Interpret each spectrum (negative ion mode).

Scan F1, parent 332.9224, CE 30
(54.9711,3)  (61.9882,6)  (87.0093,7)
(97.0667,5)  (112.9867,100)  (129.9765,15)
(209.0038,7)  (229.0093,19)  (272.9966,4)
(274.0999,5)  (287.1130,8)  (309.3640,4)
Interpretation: Reads as inorganic or metal-containing ion. The spectrum may be mixed. RT = 30.0 min

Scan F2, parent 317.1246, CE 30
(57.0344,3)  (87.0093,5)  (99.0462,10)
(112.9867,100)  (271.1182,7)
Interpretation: Tentative composition C14H21O8-. The call may need more than this one scan. The spectrum may be mixed. RT = 28.6 min

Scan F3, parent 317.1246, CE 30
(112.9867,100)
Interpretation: Tentative composition C14H21O8-. The call may need more than this one scan. The spectrum may be mixed. RT = 29.4 min

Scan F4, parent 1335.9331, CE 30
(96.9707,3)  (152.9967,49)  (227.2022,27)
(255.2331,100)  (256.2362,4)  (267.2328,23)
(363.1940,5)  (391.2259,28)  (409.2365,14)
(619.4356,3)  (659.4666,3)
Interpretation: A weak lead: CL 63:1, C72H138O17P2, [M-H]-. RT = 28.0 min.
Peak assignments: 152.9967 = C3H6O5P- | 227.2022 = C14H27O2- | 255.2331 = C16H31O2- | 267.2328 = C17H31O2- | 363.1940 = C17H32O6P- | 391.2259 = C19H36O6P- | 409.2365 = C19H38O7P-

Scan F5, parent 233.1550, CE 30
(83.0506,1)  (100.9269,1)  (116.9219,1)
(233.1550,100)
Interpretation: Ion formula C15H21O2-; adduct and structure open. RT = 29.8 min

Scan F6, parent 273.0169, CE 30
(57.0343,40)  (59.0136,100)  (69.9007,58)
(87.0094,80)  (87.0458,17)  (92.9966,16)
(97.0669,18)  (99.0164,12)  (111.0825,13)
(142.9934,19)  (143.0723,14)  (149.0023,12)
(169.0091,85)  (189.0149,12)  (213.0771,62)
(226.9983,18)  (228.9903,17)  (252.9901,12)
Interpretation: Low-mass fragments fit 87.0458 C4H7O2-, 87.0094 C3H3O3-, 59.0136 C2H3O2-, 57.0343 C3H5O-. The spectrum may be mixed. RT = 29.4 min

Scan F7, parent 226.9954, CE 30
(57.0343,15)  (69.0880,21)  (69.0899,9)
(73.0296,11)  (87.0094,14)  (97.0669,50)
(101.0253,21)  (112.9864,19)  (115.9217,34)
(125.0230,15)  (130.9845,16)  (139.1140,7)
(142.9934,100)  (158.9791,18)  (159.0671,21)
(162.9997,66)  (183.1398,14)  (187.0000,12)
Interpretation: Ion formula C5H2F7O2-; adduct and structure open. The spectrum may be mixed. RT = 29.4 min

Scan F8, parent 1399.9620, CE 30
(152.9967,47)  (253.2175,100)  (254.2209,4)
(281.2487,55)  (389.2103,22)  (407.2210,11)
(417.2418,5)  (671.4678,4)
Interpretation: Tentative composition C77H139O17P2-. The selected precursor is its M+2 isotope peak. RT = 27.6 min

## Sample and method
Organism: Homo sapiens
Mass spectrometer: Thermo Q Exactive Orbitrap
Preparation in this study: Cells scraped, lipids extracted with methanol/MTBE/water, upper phase dried; reversed-phase C18 LC on Thermo Q Exactive Orbitrap with positive/negative polarity switching.
Strain: MiaPaCa-2
Extract: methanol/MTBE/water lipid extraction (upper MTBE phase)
Material: pancreatic cancer cells
Sample metadata: chromatography: Reversed phase; Cadenza CD-C18 HPLC column (3.0 μm) 2.0 mm i.d. x 150 mm length (Imtakt, CD025)
Study: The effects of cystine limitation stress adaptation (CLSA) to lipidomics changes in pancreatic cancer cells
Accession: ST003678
